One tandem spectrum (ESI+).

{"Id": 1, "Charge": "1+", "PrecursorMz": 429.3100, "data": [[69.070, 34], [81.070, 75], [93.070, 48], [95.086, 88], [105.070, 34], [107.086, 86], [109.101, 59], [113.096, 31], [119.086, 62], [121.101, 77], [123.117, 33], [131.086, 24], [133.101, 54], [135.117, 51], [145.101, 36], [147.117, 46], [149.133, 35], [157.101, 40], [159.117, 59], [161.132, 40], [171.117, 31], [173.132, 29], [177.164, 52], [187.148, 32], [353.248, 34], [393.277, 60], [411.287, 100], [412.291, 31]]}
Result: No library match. No confident formula. Small ions: 173.132 C13H17+, 171.117 C13H15+, 161.132 C12H17+, 159.117 C12H15+, 157.101 C12H13+, 149.133 C11H17+, 147.117 C11H15+, 145.101 C11H13+, 135.117 C10H15+, 131.086 C10H11+, 123.117 C9H15+, 119.086 C9H11+, 109.101 C8H13+, 107.086 C8H11+, 105.070 C8H9+, 95.086 C7H11+, 93.070 C7H9+, 81.070 C6H9+, 69.070 C5H9+. It comes off at 4.4 min.

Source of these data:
Source: Rattus norvegicus
Instrument: Q Exactive
Material: feces
Title: ONR RatStudy
